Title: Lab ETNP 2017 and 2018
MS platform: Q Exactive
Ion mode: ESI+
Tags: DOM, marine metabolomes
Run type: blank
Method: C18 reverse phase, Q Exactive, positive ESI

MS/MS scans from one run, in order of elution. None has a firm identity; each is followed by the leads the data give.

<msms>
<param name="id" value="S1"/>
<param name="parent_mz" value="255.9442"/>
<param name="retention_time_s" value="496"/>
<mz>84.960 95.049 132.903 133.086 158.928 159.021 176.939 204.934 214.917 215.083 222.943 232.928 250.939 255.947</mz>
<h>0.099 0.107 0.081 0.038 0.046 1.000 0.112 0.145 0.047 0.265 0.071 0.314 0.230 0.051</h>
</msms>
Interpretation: Likely inorganic or metal-containing ion. (p = 0.80)

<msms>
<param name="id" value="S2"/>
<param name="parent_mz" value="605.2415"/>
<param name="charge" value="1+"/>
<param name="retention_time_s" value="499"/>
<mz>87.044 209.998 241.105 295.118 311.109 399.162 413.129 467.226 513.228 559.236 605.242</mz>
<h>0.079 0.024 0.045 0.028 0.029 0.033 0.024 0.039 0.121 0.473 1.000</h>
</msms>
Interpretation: Losses from the precursor: CH2O2 to 559.236.

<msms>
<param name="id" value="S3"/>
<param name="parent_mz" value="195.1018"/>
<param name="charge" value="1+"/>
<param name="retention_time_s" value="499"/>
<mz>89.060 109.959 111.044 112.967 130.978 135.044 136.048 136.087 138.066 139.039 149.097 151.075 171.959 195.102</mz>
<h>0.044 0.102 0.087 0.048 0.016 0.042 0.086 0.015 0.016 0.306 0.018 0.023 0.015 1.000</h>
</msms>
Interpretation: Ion C11H15O3+, likely [M+H]+ of C11H14O3; structure open. (p = 0.89).
Annotated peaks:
111.044 C6H7O2+
135.044 C8H7O2+
139.039 C7H7O3+
149.097 C10H13O+
151.075 C9H11O2+
195.102 C11H15O3+ (precursor)

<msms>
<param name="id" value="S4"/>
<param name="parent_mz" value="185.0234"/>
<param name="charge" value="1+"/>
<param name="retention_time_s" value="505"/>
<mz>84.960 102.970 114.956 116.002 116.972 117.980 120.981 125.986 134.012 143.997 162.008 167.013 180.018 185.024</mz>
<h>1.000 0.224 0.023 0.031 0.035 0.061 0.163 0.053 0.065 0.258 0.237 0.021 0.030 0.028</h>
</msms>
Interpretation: Reads as calcium adduct ion (CaC5H9N2O3+). (p = 0.93)

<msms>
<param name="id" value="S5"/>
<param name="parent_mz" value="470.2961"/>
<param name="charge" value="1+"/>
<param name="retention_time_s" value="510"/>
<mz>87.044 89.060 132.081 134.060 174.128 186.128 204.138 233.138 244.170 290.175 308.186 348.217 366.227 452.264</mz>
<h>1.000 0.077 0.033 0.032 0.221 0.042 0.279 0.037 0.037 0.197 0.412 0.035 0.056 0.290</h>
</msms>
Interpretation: Best ion formula, uncertain: C21H44NO10+. (p = 0.77).
Annotated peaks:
87.044 C4H7O2+
89.060 C4H9O2+
174.128 C12H16N+
186.128 C13H16N+
204.138 C13H18NO+
366.227 C20H32NO5+

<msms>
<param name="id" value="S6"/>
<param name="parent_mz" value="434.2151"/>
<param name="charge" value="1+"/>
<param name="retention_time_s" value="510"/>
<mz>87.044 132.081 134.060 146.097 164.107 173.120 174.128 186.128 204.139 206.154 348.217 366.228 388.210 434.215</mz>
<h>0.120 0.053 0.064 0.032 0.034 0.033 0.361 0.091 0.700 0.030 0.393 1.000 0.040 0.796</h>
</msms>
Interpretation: Ion C21H33NNaO7+, likely [M+Na]+ of C21H33NO7; structure open. This ion alone may not settle the call. (p = 0.88).
Annotated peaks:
87.044 C4H7O2+
132.081 C9H10N+
134.060 C8H8NO+
174.128 C12H16N+
186.128 C13H16N+
204.139 C13H18NO+
348.217 C20H30NO4+
366.228 C20H32NO5+
434.215 C21H33NNaO7+ (precursor)

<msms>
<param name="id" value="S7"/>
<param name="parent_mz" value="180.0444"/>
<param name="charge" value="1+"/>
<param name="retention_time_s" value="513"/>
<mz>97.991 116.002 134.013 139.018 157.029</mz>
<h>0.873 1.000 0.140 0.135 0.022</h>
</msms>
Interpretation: Reads as calcium adduct ion (CaC6H10N3O+). (p = 0.90)

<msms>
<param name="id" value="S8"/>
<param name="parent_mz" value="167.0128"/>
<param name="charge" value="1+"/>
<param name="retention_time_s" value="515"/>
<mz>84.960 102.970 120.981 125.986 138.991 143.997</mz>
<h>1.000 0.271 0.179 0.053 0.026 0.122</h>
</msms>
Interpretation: Likely inorganic or metal-containing ion. (p = 0.80)

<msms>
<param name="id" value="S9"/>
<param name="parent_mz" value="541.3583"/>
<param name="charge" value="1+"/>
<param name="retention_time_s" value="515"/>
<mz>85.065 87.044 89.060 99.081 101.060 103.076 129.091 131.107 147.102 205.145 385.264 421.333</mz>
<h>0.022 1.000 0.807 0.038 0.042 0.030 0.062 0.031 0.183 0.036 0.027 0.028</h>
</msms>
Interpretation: Best ion formula, uncertain: C26H53O11+. Likely class: Organooxygen compounds. (p = 0.86).
Annotated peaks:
87.044 C4H7O2+
89.060 C4H9O2+
101.060 C5H9O2+
129.091 C7H13O2+
147.102 C7H15O3+

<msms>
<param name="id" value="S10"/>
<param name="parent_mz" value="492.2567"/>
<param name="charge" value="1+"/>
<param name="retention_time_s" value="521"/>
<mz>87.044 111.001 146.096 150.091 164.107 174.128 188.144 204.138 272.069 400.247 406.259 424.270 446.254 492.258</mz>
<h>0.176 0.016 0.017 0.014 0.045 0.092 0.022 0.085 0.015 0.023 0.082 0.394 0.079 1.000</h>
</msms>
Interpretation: Formula candidates: C24H39NNaO8+, score 0.57. Top candidate: [M+Na]+ of C24H39NO8. Under C24H39NNaO8+: peaks explained: 424.270 C23H38NO6+, 406.259 C23H36NO5+, 400.247 C22H35NNaO4+, 204.138 C13H18NO+, 188.144 C13H18N+, 174.128 C12H16N+, 164.107 C10H14NO+, 146.096 C10H12N+, 87.044 C4H7O2+.

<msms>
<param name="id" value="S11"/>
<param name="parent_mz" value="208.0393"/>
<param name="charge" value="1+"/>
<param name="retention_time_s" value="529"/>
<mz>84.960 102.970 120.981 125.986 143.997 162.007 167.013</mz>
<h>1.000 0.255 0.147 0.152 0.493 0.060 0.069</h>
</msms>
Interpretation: Reads as calcium adduct ion (CaC7H10N3O2+). (p = 0.80)

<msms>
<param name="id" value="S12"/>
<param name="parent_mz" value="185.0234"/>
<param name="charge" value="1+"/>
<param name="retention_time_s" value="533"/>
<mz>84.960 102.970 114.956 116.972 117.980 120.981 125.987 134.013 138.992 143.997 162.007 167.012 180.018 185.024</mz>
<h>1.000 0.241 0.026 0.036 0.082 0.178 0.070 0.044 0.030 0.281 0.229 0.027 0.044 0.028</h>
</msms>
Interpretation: Reads as calcium adduct ion (CaC5H9N2O3+). (p = 0.93)

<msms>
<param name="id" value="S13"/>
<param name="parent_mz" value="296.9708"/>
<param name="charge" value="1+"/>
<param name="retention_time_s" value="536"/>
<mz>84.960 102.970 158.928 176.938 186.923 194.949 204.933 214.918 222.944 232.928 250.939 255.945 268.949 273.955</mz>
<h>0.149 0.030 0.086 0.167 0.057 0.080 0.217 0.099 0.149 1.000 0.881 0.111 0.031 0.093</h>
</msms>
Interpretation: Likely inorganic or metal-containing ion. (p = 0.80)

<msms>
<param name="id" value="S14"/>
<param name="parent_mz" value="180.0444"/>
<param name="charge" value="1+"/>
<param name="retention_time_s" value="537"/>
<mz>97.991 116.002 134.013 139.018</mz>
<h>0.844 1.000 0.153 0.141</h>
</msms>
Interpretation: Reads as calcium adduct ion (CaC6H10N3O+). (p = 0.90)

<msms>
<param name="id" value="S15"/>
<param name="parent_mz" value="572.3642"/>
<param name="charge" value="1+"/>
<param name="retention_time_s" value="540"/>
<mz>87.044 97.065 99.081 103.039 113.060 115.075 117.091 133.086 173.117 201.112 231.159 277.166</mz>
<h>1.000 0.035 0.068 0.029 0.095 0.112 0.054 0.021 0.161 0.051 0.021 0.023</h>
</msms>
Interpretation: Ion C26H54NO12+, likely [M+NH4]+ of C26H50O12; structure open. (p = 0.86).
Annotated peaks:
87.044 C4H7O2+
99.081 C6H11O+
113.060 C6H9O2+
115.075 C6H11O2+
117.091 C6H13O2+
173.117 C9H17O3+
201.112 C10H17O4+

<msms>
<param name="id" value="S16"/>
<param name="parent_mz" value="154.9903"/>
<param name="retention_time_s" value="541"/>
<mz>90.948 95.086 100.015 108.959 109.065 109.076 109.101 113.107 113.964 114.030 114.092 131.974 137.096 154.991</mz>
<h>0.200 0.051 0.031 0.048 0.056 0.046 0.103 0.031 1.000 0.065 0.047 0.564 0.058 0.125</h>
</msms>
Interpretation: Reads as iron adduct ion (FeC4H7N2O+). (p = 0.92)

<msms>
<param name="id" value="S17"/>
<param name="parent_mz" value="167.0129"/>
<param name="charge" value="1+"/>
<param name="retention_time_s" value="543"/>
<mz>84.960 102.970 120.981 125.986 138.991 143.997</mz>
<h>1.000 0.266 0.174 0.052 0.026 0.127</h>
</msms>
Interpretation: Likely inorganic or metal-containing ion. (p = 0.80)

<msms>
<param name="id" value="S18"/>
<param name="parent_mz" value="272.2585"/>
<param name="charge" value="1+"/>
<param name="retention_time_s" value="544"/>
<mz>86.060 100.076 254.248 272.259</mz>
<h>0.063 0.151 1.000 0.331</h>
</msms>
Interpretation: Ion C16H34NO2+, likely [M+H]+ of C16H33NO2; structure open. (p = 0.81).
Candidates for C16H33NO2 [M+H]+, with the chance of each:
CCCCCCCCCCCCN1CCOC(O)C1 (in silico): 0.11
none of these: 0.89
Annotated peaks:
86.060 C4H8NO+
100.076 C5H10NO+
254.248 C16H32NO+
272.259 C16H34NO2+ (precursor)

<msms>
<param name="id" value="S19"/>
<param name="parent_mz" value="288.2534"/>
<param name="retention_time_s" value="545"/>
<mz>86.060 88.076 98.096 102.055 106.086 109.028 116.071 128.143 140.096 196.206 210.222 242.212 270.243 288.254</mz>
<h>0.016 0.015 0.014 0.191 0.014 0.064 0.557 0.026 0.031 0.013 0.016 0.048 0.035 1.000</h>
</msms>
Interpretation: [M+H]+ of C16H33NO3; a weak lead is 2-(dodecylamino)-3-hydroxybutanoic acid, CCCCCCCCCCCCNC(C(=O)O)C(C)O or something close to it. (p = 0.58).
Candidates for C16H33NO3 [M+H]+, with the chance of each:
2-(dodecylamino)-3-hydroxybutanoic acid, CCCCCCCCCCCCNC(C(=O)O)C(C)O: 0.58
none of these: 0.42
Annotated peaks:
102.055 C4H8NO2+
116.071 C5H10NO2+
128.143 C8H18N+
242.212 C14H28NO2+
270.243 C16H32NO2+
288.254 C16H34NO3+ (precursor)

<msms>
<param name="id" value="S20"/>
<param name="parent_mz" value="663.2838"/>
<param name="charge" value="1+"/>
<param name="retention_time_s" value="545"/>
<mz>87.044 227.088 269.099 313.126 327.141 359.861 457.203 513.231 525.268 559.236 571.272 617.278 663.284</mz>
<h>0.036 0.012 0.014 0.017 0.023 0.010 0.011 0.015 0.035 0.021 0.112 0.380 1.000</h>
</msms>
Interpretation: Best ion formula, uncertain: C28H48NaO16+. (p = 0.57).
Annotated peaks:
87.044 C4H7O2+
313.126 C13H22NaO7+
327.141 C14H24NaO7+
525.268 C25H42NaO10+
559.236 C24H40NaO13+
571.272 C26H44NaO12+
617.278 C27H46NaO14+
663.284 C28H48NaO16+ (precursor)

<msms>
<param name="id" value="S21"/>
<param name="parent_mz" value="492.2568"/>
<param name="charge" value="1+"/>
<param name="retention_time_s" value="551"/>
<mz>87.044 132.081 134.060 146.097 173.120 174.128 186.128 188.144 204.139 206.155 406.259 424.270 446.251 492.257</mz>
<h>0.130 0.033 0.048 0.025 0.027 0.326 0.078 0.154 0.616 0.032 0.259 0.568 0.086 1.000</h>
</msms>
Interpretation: Ion C24H39NNaO8+, likely [M+Na]+ of C24H39NO8; structure open. This ion alone may not settle the call. (p = 0.77).
Annotated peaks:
87.044 C4H7O2+
132.081 C9H10N+
134.060 C8H8NO+
146.097 C10H12N+
174.128 C12H16N+
186.128 C13H16N+
188.144 C13H18N+
204.139 C13H18NO+
206.155 C13H20NO+
406.259 C23H36NO5+
424.270 C23H38NO6+
446.251 C23H37NNaO6+
492.257 C24H39NNaO8+ (precursor)

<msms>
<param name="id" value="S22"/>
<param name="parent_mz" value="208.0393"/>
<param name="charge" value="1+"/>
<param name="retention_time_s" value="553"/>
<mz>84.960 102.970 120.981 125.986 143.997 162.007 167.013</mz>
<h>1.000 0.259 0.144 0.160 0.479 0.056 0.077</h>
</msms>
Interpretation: Reads as calcium adduct ion (CaC7H10N3O2+). (p = 0.80)

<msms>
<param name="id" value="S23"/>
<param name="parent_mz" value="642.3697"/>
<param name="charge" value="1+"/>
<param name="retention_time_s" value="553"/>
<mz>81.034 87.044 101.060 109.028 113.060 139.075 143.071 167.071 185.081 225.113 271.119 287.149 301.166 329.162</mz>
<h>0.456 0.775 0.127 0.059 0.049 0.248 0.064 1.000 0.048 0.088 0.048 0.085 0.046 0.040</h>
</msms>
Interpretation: Formula candidates: C29H56NO14+, score 0.86. Top candidate: [M+NH4]+ of C29H52O14. Under C29H56NO14+: fragments: 287.149 C14H23O6+, 271.119 C13H19O6+, 225.113 C12H17O4+, 185.081 C9H13O4+, 167.071 C9H11O3+, 143.071 C7H11O3+, 139.075 C8H11O2+, 113.060 C6H9O2+, 109.028 C6H5O2+, 101.060 C5H9O2+, 87.044 C4H7O2+, 81.034 C5H5O+.

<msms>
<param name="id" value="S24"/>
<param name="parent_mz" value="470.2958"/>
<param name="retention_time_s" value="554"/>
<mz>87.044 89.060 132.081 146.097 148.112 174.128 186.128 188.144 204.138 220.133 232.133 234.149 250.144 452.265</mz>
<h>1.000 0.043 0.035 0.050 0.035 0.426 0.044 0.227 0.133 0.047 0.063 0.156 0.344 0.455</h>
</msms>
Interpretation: Best ion formula, uncertain: C21H44NO10+. (p = 0.77).
Annotated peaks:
87.044 C4H7O2+
89.060 C4H9O2+
174.128 C12H16N+
186.128 C13H16N+
188.144 C13H18N+
204.138 C13H18NO+
220.133 C13H18NO2+
232.133 C14H18NO2+
234.149 C14H20NO2+
250.144 C14H20NO3+

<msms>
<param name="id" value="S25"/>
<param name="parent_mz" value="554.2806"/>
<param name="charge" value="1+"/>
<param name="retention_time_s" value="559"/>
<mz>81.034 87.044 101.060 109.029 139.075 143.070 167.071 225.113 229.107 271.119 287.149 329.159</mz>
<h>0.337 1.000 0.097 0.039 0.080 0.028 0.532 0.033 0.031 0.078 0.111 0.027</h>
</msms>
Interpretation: Ion C24H44NO13+, likely [M+NH4]+ of C24H40O13; structure open. (p = 0.86).
Annotated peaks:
81.034 C5H5O+
87.044 C4H7O2+
101.060 C5H9O2+
139.075 C8H11O2+
167.071 C9H11O3+
287.149 C14H23O6+

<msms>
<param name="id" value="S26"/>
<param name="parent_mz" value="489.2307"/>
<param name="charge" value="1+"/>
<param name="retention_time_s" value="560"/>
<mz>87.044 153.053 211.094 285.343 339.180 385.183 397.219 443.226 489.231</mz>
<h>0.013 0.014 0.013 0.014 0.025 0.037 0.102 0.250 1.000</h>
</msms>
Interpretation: Losses from the precursor: CH2O2 to 443.226. Formula candidates: C21H38NaO11+, score 0.75. Top candidate: [M+Na]+ of C21H38O11. Under C21H38NaO11+: fragments: 443.226 C20H36NaO9+, 397.219 C19H34NaO7+, 385.183 C17H30NaO8+, 339.180 C18H27O6+, 211.094 C9H16NaO4+, 153.053 C6H10NaO3+, 87.044 C4H7O2+.

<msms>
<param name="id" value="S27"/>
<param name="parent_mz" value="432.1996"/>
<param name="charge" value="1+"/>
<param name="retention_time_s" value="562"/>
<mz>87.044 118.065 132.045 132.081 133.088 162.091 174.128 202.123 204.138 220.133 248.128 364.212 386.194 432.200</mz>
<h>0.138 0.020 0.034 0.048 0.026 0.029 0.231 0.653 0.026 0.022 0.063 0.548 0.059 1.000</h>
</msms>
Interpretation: Ion C21H31NNaO7+, likely [M+Na]+ of C21H31NO7; structure open. This ion alone may not settle the call. (p = 0.77).
Annotated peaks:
87.044 C4H7O2+
132.045 C8H6NO+
132.081 C9H10N+
162.091 C10H12NO+
174.128 C12H16N+
202.123 C13H16NO+
204.138 C13H18NO+
248.128 C14H18NO3+
364.212 C20H30NO5+
386.194 C20H29NNaO5+
432.200 C21H31NNaO7+ (precursor)

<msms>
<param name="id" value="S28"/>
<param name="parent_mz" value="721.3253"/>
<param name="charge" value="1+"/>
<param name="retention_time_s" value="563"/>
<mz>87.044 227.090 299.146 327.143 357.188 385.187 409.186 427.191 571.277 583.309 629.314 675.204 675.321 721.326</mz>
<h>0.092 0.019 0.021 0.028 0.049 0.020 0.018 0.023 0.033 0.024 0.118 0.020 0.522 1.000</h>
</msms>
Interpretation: Losses from the precursor: CH2O2 to 675.321.

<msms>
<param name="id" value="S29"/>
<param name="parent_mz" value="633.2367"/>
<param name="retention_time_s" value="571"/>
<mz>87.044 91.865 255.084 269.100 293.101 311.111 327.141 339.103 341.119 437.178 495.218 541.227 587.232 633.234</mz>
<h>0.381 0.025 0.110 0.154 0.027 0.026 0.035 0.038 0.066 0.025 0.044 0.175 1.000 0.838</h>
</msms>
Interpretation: Losses from the precursor: CH2O2 to 587.232.
